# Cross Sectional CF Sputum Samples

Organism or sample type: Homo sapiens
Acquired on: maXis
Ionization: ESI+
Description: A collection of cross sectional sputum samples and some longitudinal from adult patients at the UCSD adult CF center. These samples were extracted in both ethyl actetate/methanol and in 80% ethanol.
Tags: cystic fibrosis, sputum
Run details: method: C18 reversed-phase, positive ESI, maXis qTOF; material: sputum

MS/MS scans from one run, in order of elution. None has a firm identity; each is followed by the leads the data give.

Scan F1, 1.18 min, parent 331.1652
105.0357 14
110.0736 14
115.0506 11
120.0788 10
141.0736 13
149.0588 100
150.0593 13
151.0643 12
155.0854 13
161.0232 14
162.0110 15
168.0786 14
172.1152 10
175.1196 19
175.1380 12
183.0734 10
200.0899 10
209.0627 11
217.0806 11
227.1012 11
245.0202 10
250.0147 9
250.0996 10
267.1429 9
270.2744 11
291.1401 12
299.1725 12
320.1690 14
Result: Likely formula C18H22N2O4 ([M+H]+, ion C18H23N2O4+).
Peaks: 250.0996 C17H14O2+• | 227.1012 C10H15N2O4+ loss of C8H8 | 168.0786 C9H12O3+• | 161.0232 C9H5O3+ loss of C9H18N2O | 155.0854 C12H11+ loss of C6H12N2O4 | 149.0588 C9H9O2+ loss of C9H14N2O2 | 115.0506 C4H7N2O2+

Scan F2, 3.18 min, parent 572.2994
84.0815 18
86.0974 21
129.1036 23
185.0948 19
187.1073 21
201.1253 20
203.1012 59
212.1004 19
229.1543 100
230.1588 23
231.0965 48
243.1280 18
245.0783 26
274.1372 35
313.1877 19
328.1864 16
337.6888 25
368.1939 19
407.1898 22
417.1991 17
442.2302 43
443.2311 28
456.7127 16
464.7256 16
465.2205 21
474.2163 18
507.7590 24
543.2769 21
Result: Low-mass fragments fit 86.0974 C5H12N+, 84.0815 C5H10N+. Commonly read as 86.0974 (leucine or isoleucine immonium), 84.0815 (lysine or pipecolate immonium), though other structures fit.

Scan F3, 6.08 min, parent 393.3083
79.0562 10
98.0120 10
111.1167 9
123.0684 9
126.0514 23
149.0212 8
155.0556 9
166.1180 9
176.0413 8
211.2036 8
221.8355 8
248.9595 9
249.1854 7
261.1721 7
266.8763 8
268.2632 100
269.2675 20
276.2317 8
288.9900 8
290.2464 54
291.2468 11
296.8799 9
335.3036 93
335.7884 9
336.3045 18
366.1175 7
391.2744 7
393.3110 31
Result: Tentative composition C21H42N2NaO3+.
Candidates for C21H42N2O3 [M+Na]+, with the chance of each: Myristamidopropyl betaine, CCCCCCCCCCCCCC(=O)NCCC[N+](C)(C)CC(=O)[O-] 0.47 | none of these 0.53
Peaks: 393.3110 C21H42N2NaO3+ precursor | 276.2317 C18H30NO+ loss of C3H12NNaO2 | 268.2632 C17H34NO+ loss of C4H8NNaO2 | 126.0514 C4H9NNaO2+ | 111.1167 C8H15+

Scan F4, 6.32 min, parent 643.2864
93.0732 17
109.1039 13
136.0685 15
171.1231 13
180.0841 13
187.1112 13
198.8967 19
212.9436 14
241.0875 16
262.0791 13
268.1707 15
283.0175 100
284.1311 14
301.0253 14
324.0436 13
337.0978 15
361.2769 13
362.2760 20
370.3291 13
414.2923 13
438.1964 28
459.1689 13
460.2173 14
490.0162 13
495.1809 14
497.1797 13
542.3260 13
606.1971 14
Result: A weak lead: LPI 20:4, C29H49O12P, [M+Na]+. This scan alone may not settle the call.
Peaks: 497.1797 C20H34O12P+ loss of C9H15Na | 283.0175 C6H13NaO9P+ | 241.0875 C15H13O3+ | 212.9436 C3H2O9P+ | 187.1112 C13H15O+

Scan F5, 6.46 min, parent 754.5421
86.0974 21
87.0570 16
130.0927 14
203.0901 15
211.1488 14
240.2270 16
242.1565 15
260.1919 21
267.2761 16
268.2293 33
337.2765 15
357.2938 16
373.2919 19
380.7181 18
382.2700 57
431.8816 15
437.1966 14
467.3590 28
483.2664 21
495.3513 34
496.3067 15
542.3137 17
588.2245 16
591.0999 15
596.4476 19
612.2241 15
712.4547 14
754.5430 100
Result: Low-mass fragments fit 86.0974 C5H12N+. Commonly read as 86.0974 (leucine or isoleucine immonium), though other structures fit.

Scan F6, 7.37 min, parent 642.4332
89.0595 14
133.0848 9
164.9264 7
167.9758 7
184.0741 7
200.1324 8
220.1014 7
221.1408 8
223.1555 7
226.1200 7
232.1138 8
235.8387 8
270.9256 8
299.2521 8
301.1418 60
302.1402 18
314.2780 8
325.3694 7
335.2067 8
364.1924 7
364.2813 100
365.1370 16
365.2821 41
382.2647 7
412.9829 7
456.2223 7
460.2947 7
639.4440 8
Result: Low-mass fragments fit 89.0595 C4H9O2+.

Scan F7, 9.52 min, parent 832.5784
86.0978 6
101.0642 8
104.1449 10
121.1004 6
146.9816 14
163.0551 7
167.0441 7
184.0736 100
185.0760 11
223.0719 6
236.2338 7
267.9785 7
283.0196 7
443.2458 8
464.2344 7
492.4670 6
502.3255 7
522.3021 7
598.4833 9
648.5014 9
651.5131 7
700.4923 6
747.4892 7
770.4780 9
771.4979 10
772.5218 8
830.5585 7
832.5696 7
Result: Probably PC 40:7, C48H82NO8P, as [M+H]+. This scan alone may not settle the call.
Peaks: 772.5218 C45H75NO7P+ loss of C3H8O | 648.5014 C42H66NO4+ loss of C6H17O4P | 502.3255 C26H49NO6P+ | 223.0719 C8H16O5P+ | 163.0551 C13H7+ | 121.1004 C9H13+

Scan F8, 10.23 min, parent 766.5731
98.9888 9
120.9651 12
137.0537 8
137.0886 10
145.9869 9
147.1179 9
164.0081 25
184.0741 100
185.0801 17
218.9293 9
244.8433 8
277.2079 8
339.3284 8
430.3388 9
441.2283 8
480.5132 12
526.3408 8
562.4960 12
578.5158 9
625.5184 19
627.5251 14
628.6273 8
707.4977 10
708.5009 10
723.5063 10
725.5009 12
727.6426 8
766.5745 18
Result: Tentative composition C44H81NO7P+. Class: Glycerophospholipids.
Peaks: 766.5745 C44H81NO7P+ precursor | 708.5009 C40H71NO7P+ loss of C4H10 | 707.4977 C41H72O7P+ loss of C3H9N | 578.5158 C36H68NO4+ loss of C8H13O3P | 562.4960 C32H69NO4P+ | 480.5132 C32H66NO+

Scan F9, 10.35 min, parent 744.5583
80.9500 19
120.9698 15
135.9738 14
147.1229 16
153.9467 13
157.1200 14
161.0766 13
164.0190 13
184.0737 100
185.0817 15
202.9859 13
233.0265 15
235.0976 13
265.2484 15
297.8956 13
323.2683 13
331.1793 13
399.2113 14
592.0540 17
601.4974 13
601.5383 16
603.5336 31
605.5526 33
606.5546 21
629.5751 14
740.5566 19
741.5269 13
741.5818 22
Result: Low-mass fragments fit 147.1229 C5H15N4O+.

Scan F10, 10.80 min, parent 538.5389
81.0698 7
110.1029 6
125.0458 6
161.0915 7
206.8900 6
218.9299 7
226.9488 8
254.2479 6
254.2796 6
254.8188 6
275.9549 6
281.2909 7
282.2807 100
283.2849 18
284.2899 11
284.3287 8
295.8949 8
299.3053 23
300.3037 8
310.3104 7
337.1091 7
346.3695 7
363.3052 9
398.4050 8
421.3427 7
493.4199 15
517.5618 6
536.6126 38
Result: Tentative composition C34H69N2O2+. The selected precursor is its M+1 isotope peak.
